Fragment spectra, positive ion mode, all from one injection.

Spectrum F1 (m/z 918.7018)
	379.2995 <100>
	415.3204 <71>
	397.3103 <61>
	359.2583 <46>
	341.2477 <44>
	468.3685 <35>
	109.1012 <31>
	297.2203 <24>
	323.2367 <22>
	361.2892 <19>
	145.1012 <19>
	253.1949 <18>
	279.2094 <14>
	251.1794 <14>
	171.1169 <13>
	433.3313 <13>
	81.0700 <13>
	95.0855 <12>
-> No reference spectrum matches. No confident formula. By mass alone: 171.1169 C13H15+, 145.1012 C11H13+, 109.1012 C8H13+, 95.0855 C7H11+, 81.0700 C6H9+. RT 4.7 min.

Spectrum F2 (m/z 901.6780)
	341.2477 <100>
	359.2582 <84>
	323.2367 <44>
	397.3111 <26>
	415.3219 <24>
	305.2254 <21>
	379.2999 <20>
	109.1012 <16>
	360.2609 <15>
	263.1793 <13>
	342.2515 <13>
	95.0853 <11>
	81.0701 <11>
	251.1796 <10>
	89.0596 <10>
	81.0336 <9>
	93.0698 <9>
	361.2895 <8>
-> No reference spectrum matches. No confident formula. By mass alone: 109.1012 C8H13+, 95.0853 C7H11+, 93.0698 C7H9+, 89.0596 C4H9O2+, 81.0701 C6H9+, 81.0336 C5H5O+. RT 4.7 min.

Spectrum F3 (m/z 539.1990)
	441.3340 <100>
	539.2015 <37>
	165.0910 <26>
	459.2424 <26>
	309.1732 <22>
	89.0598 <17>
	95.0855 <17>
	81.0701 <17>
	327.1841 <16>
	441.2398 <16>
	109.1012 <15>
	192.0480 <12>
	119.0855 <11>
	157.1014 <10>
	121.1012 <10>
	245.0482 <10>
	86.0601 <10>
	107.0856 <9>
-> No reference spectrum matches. No confident formula. Mass differences fit SO3 to 459.2424. By mass alone: 157.1014 C12H13+, 121.1012 C9H13+, 119.0855 C9H11+, 109.1012 C8H13+, 107.0856 C8H11+, 95.0855 C7H11+, 89.0598 C4H9O2+, 86.0601 C4H8NO+, 81.0701 C6H9+. RT 4.8 min.

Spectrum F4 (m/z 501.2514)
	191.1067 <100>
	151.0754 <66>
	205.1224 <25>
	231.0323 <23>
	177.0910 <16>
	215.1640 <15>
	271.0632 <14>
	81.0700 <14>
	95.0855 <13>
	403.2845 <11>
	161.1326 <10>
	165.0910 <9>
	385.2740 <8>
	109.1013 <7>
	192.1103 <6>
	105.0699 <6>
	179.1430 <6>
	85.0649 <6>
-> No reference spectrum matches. Formula candidates: C25H41O8S+ (score 0.34, explains 93%). By mass alone: 161.1326 C12H17+, 109.1013 C8H13+, 105.0699 C8H9+, 95.0855 C7H11+, 85.0649 C5H9O+, 81.0700 C6H9+. RT 4.8 min.

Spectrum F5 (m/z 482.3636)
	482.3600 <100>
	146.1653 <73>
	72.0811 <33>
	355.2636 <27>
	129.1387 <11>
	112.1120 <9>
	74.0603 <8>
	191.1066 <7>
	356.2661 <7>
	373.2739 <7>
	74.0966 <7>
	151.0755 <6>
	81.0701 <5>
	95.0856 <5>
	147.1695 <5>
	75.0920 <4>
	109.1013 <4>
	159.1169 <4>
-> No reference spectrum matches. No confident formula. By mass alone: 159.1169 C12H15+, 146.1653 C7H20N3+, 129.1387 C7H17N2+, 112.1120 C7H14N+, 109.1013 C8H13+, 95.0856 C7H11+, 81.0701 C6H9+, 75.0920 C3H11N2+, 74.0966 C4H12N+, 74.0603 C3H8NO+, 72.0811 C4H10N+. RT 4.9 min.

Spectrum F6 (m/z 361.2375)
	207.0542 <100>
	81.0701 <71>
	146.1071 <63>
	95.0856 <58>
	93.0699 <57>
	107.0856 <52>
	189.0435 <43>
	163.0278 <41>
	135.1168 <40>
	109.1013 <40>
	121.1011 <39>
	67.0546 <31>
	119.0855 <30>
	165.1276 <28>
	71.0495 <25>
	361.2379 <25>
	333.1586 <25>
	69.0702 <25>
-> Likely formula C22H32O4 ([M+H]+, ion C22H33O4+). (p = 0.70). RT 5.0 min.
Annotated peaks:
  m/z 67.0546 C5H7+
  m/z 69.0702 C5H9+
  m/z 71.0495 C4H7O+
  m/z 81.0701 C6H9+
  m/z 93.0699 C7H9+
  m/z 95.0856 C7H11+
  m/z 107.0856 C8H11+
  m/z 109.1013 C8H13+
  m/z 119.0855 C9H11+
  m/z 121.1011 C9H13+
  m/z 135.1168 C10H15+
  m/z 165.1276 C11H17O+
  m/z 361.2379 C22H33O4+ (precursor)

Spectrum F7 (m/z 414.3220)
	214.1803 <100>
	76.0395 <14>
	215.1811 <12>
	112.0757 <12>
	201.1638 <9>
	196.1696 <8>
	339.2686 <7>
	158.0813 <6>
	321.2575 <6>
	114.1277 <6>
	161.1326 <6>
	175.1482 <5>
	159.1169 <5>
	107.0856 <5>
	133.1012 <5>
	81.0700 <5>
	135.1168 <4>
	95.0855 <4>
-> Likely formula C23H43NO5 ([M+H]+, ion C23H44NO5+). A better scan would help confirm this. (p = 0.78). RT 5.0 min.
Annotated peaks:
  m/z 76.0395 C2H6NO2+
  m/z 81.0700 C6H9+
  m/z 95.0855 C7H11+
  m/z 107.0856 C8H11+
  m/z 112.0757 C6H10NO+
  m/z 114.1277 C7H16N+
  m/z 135.1168 C10H15+
  m/z 158.0813 C7H12NO3+
  m/z 159.1169 C12H15+
  m/z 161.1326 C12H17+
  m/z 175.1482 C13H19+
  m/z 196.1696 C12H22NO+
  m/z 201.1638 C15H21+
  m/z 214.1803 C12H24NO2+

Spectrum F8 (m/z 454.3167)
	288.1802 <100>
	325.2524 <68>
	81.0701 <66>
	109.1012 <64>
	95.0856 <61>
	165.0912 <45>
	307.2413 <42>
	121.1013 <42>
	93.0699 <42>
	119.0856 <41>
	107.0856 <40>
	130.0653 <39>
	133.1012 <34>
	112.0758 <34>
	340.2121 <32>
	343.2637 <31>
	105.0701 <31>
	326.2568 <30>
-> Best ion formula, uncertain: C25H44NO6+. (p = 0.68). RT 5.1 min.
Annotated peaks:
  m/z 81.0701 C6H9+
  m/z 93.0699 C7H9+
  m/z 95.0856 C7H11+
  m/z 105.0701 C8H9+
  m/z 107.0856 C8H11+
  m/z 109.1012 C8H13+
  m/z 112.0758 C6H10NO+
  m/z 119.0856 C9H11+
  m/z 121.1013 C9H13+
  m/z 130.0653 C9H8N+
  m/z 165.0912 C10H13O2+
  m/z 288.1802 C14H26NO5+
  m/z 307.2413 C23H31+
  m/z 325.2524 C23H33O+
  m/z 340.2121 C18H30NO5+
  m/z 343.2637 C23H35O2+

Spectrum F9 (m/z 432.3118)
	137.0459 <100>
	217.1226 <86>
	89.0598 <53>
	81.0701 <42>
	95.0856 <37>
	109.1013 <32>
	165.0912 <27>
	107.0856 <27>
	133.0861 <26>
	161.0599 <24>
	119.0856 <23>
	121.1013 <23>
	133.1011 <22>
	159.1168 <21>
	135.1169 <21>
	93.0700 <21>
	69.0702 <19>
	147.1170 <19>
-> Best ion formula, uncertain: C26H42NO4+. (p = 0.89). RT 5.1 min.
Annotated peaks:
  m/z 69.0702 C5H9+
  m/z 81.0701 C6H9+
  m/z 93.0700 C7H9+
  m/z 95.0856 C7H11+
  m/z 107.0856 C8H11+
  m/z 109.1013 C8H13+
  m/z 119.0856 C9H11+
  m/z 121.1013 C9H13+
  m/z 135.1169 C10H15+
  m/z 147.1170 C11H15+
  m/z 159.1168 C12H15+
  m/z 161.0599 C10H9O2+
  m/z 165.0912 C10H13O2+
  m/z 217.1226 C14H17O2+

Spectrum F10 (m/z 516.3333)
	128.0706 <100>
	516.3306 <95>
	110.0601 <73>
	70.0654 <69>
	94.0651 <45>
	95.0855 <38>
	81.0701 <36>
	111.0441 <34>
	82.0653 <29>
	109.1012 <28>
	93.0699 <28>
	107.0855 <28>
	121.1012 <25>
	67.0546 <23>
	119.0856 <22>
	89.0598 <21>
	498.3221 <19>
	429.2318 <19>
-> Best ion formula, uncertain: C30H46NO6+. A better scan would help confirm this. (p = 0.68). RT 5.1 min.
Annotated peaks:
  m/z 67.0546 C5H7+
  m/z 70.0654 C4H8N+
  m/z 81.0701 C6H9+
  m/z 82.0653 C5H8N+
  m/z 93.0699 C7H9+
  m/z 94.0651 C6H8N+
  m/z 95.0855 C7H11+
  m/z 107.0855 C8H11+
  m/z 109.1012 C8H13+
  m/z 110.0601 C6H8NO+
  m/z 111.0441 C6H7O2+
  m/z 119.0856 C9H11+
  m/z 121.1012 C9H13+
  m/z 128.0706 C6H10NO2+
  m/z 498.3221 C30H44NO5+
  m/z 516.3306 C30H46NO6+ (precursor)

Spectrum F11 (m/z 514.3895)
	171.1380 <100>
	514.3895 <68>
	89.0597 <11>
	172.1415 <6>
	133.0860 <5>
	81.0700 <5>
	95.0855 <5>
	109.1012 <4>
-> Best ion formula, uncertain: C32H52NO4+. A better scan would help confirm this. (p = 0.81). RT 5.1 min.
Annotated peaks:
  m/z 81.0700 C6H9+
  m/z 95.0855 C7H11+
  m/z 109.1012 C8H13+
  m/z 171.1380 C10H19O2+
  m/z 514.3895 C32H52NO4+ (precursor)

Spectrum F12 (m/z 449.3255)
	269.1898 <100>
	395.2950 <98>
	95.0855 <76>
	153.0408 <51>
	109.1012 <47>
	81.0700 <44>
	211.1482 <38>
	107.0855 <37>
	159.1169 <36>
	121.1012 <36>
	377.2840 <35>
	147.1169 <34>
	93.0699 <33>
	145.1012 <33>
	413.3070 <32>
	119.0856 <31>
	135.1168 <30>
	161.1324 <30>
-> Ion formula C27H45O5+; adduct and structure open. (p = 0.99). RT 5.3 min.
Annotated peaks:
  m/z 81.0700 C6H9+
  m/z 93.0699 C7H9+
  m/z 95.0855 C7H11+
  m/z 107.0855 C8H11+
  m/z 109.1012 C8H13+
  m/z 119.0856 C9H11+
  m/z 121.1012 C9H13+
  m/z 135.1168 C10H15+
  m/z 145.1012 C11H13+
  m/z 147.1169 C11H15+
  m/z 159.1169 C12H15+
  m/z 161.1324 C12H17+
  m/z 211.1482 C16H19+
  m/z 377.2840 C27H37O+
  m/z 395.2950 C27H39O2+
  m/z 413.3070 C27H41O3+

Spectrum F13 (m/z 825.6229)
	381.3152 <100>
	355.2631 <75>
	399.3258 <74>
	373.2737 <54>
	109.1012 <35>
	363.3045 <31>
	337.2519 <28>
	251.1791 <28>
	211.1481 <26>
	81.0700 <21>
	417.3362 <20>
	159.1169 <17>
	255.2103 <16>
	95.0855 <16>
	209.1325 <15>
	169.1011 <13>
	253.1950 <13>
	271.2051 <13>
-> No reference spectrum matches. No confident formula. By mass alone: 169.1011 C13H13+, 159.1169 C12H15+, 109.1012 C8H13+, 95.0855 C7H11+, 81.0700 C6H9+. RT 5.3 min.

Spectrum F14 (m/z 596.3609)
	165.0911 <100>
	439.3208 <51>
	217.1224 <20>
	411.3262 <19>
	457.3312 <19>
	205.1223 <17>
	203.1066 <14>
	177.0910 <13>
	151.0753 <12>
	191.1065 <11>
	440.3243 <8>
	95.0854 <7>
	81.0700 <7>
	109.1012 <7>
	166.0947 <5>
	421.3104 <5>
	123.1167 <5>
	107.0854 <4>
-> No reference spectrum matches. Formula candidates: C32H54NO7S+ (score 0.41, explains 93%). By mass alone: 109.1012 C8H13+, 95.0854 C7H11+, 81.0700 C6H9+. RT 5.5 min.

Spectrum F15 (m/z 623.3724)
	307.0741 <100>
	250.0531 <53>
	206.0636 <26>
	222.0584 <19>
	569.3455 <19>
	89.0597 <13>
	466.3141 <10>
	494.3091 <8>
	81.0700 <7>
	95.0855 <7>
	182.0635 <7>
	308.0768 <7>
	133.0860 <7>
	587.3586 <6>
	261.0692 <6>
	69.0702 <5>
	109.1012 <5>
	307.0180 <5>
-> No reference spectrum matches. Formula candidates: C33H55N2O7S+ (score 0.14, explains 90%). By mass alone: 95.0855 C7H11+, 89.0597 C4H9O2+, 81.0700 C6H9+, 69.0702 C5H9+. RT 5.6 min.

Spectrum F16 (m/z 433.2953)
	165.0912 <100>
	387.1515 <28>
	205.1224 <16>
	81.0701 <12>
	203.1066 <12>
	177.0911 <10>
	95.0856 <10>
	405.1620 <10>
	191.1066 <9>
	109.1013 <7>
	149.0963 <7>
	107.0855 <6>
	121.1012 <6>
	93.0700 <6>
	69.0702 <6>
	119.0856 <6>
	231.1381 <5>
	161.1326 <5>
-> Best ion formula, uncertain: C26H41O5+. (p = 0.53). RT 5.6 min.
Annotated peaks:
  m/z 69.0702 C5H9+
  m/z 81.0701 C6H9+
  m/z 93.0700 C7H9+
  m/z 95.0856 C7H11+
  m/z 107.0855 C8H11+
  m/z 109.1013 C8H13+
  m/z 119.0856 C9H11+
  m/z 121.1012 C9H13+
  m/z 149.0963 C10H13O+
  m/z 161.1326 C12H17+
  m/z 165.0912 C10H13O2+
  m/z 177.0911 C11H13O2+
  m/z 191.1066 C12H15O2+
  m/z 203.1066 C13H15O2+
  m/z 205.1224 C13H17O2+
  m/z 231.1381 C15H19O2+

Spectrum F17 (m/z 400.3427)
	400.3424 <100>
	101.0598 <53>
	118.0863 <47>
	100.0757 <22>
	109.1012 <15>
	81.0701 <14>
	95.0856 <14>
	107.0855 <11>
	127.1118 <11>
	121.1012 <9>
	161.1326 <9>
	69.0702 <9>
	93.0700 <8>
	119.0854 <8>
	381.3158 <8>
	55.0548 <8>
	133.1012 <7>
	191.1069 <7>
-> Best ion formula, uncertain: C23H46NO4+. (p = 0.78). RT 5.7 min.
Annotated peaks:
  m/z 55.0548 C4H7+
  m/z 69.0702 C5H9+
  m/z 81.0701 C6H9+
  m/z 93.0700 C7H9+
  m/z 95.0856 C7H11+
  m/z 100.0757 C5H10NO+
  m/z 101.0598 C5H9O2+
  m/z 107.0855 C8H11+
  m/z 109.1012 C8H13+
  m/z 118.0863 C5H12NO2+
  m/z 119.0854 C9H11+
  m/z 121.1012 C9H13+
  m/z 127.1118 C8H15O+
  m/z 161.1326 C12H17+
  m/z 191.1069 C12H15O2+
  m/z 400.3424 C23H46NO4+ (precursor)

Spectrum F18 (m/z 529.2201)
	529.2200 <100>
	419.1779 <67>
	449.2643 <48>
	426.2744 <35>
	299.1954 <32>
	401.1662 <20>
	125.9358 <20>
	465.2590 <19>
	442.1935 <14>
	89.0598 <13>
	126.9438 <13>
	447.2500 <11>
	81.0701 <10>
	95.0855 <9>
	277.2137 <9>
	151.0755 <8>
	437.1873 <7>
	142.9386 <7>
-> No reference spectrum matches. No confident formula. Mass differences fit SO3 to 449.2643. By mass alone: 95.0855 C7H11+, 89.0598 C4H9O2+, 81.0701 C6H9+. RT 5.7 min.

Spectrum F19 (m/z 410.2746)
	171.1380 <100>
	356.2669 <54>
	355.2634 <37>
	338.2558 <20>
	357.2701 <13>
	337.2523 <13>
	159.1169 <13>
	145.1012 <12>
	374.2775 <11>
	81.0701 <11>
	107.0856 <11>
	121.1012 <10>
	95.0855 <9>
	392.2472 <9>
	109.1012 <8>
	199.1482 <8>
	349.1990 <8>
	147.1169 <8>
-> Best ion formula, uncertain: C19H40NO8+. Another ion of the same compound would help confirm this. RT 5.7 min.

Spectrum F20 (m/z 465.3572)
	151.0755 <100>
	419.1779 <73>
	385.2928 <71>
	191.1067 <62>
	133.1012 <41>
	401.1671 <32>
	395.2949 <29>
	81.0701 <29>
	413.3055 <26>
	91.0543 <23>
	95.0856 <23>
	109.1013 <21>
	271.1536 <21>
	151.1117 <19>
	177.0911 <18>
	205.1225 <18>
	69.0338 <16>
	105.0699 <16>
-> Best ion formula, uncertain: C28H49O5+. Another ion of the same compound would help confirm this. (p = 0.72). RT 5.7 min.
Annotated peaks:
  m/z 69.0338 C4H5O+
  m/z 81.0701 C6H9+
  m/z 91.0543 C7H7+
  m/z 95.0856 C7H11+
  m/z 105.0699 C8H9+
  m/z 109.1013 C8H13+
  m/z 151.0755 C9H11O2+
  m/z 151.1117 C10H15O+
  m/z 177.0911 C11H13O2+
  m/z 191.1067 C12H15O2+
  m/z 205.1225 C13H17O2+
  m/z 271.1536 C14H23O5+
  m/z 385.2928 C22H41O5+
  m/z 395.2949 C27H39O2+
  m/z 413.3055 C27H41O3+

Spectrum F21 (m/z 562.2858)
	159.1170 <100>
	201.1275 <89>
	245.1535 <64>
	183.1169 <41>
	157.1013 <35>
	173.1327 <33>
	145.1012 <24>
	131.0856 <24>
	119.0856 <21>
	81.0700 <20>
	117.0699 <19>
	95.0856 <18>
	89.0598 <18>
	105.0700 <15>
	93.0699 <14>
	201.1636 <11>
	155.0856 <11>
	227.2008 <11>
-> Best ion formula, uncertain: C26H44NO12+. (p = 0.64). RT 5.8 min.
Annotated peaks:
  m/z 81.0700 C6H9+
  m/z 89.0598 C4H9O2+
  m/z 93.0699 C7H9+
  m/z 95.0856 C7H11+
  m/z 105.0700 C8H9+
  m/z 117.0699 C9H9+
  m/z 119.0856 C9H11+
  m/z 131.0856 C10H11+
  m/z 145.1012 C11H13+
  m/z 155.0856 C12H11+
  m/z 157.1013 C12H13+
  m/z 159.1170 C12H15+
  m/z 173.1327 C13H17+
  m/z 183.1169 C14H15+
  m/z 201.1275 C14H17O+
  m/z 201.1636 C15H21+
  m/z 227.2008 C14H27O2+
  m/z 245.1535 C16H21O2+

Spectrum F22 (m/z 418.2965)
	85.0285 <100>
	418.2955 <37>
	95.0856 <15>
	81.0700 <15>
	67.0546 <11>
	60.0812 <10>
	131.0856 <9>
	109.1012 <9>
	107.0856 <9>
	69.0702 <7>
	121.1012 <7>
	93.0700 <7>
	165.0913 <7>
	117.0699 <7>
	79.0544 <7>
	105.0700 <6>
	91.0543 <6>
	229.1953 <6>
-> A weak lead: CAR 18:5, C25H39NO4, [M+H]+. (p = 0.66). RT 6.0 min.
Annotated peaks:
  m/z 60.0812 C3H10N+
  m/z 67.0546 C5H7+
  m/z 69.0702 C5H9+
  m/z 79.0544 C6H7+
  m/z 81.0700 C6H9+
  m/z 85.0285 C4H5O2+
  m/z 91.0543 C7H7+
  m/z 93.0700 C7H9+
  m/z 95.0856 C7H11+
  m/z 105.0700 C8H9+
  m/z 107.0856 C8H11+
  m/z 109.1012 C8H13+
  m/z 117.0699 C9H9+
  m/z 121.1012 C9H13+
  m/z 131.0856 C10H11+
  m/z 165.0913 C10H13O2+
  m/z 229.1953 C17H25+
  m/z 418.2955 C25H40NO4+ (precursor)

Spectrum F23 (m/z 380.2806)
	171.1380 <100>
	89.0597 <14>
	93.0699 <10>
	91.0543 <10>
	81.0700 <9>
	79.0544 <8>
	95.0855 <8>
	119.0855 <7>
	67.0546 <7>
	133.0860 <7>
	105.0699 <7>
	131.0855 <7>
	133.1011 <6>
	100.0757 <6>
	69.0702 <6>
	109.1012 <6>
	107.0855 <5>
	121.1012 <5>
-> Best ion formula, uncertain: C22H38NO4+. (p = 0.53). RT 6.1 min.
Annotated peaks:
  m/z 67.0546 C5H7+
  m/z 69.0702 C5H9+
  m/z 79.0544 C6H7+
  m/z 81.0700 C6H9+
  m/z 91.0543 C7H7+
  m/z 93.0699 C7H9+
  m/z 95.0855 C7H11+
  m/z 100.0757 C5H10NO+
  m/z 105.0699 C8H9+
  m/z 107.0855 C8H11+
  m/z 109.1012 C8H13+
  m/z 119.0855 C9H11+
  m/z 121.1012 C9H13+
  m/z 131.0855 C10H11+
  m/z 171.1380 C10H19O2+

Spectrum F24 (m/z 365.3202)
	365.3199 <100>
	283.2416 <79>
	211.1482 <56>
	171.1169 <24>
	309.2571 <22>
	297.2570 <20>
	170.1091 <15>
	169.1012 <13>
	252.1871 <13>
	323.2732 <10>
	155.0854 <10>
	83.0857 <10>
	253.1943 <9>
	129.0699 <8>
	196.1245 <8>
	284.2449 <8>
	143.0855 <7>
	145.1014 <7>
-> Best ion formula, uncertain: C27H41+. (p = 0.75). RT 6.4 min.
Annotated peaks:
  m/z 83.0857 C6H11+
  m/z 129.0699 C10H9+
  m/z 143.0855 C11H11+
  m/z 145.1014 C11H13+
  m/z 155.0854 C12H11+
  m/z 169.1012 C13H13+
  m/z 170.1091 C13H14+•
  m/z 171.1169 C13H15+
  m/z 196.1245 C15H16+•
  m/z 211.1482 C16H19+
  m/z 252.1871 C19H24+•
  m/z 253.1943 C19H25+
  m/z 283.2416 C21H31+
  m/z 297.2570 C22H33+
  m/z 309.2571 C23H33+
  m/z 323.2732 C24H35+
  m/z 365.3199 C27H41+ (precursor)
Chance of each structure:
  Cc1cc2c(c3c1C(C(C)CCCC(C)C)CC3)CCC1CC(O)CCC21C as [M+H-H2O]+ (9%)
  Cc1c2c(cc3c1CCC1(C)C3CCC1C(C)CCCC(C)C)C=CCC2 as [M+H]+ (5%)
  other (86%)

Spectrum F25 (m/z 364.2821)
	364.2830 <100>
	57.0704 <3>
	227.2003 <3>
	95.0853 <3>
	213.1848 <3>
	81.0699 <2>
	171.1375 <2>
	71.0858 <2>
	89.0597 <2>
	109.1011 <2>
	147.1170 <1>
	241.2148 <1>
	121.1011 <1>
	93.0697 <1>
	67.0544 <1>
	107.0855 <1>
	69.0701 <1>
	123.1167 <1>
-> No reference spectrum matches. No confident formula. By mass alone: 147.1170 C11H15+, 123.1167 C9H15+, 121.1011 C9H13+, 109.1011 C8H13+, 107.0855 C8H11+, 95.0853 C7H11+, 93.0697 C7H9+, 89.0597 C4H9O2+, 81.0699 C6H9+, 71.0858 C5H11+, 69.0701 C5H9+, 67.0544 C5H7+, 57.0704 C4H9+. RT 6.9 min.

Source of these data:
Sample origin: Homo sapiens
Mass spectrometer: Q Exactive
Study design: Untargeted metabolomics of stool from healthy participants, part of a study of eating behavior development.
Sample metadata: method: C18 RP-UHPLC, Q Exactive, positive mode; clinical group: healthy; extract: ethanol-water (9:1); material: stool
Title: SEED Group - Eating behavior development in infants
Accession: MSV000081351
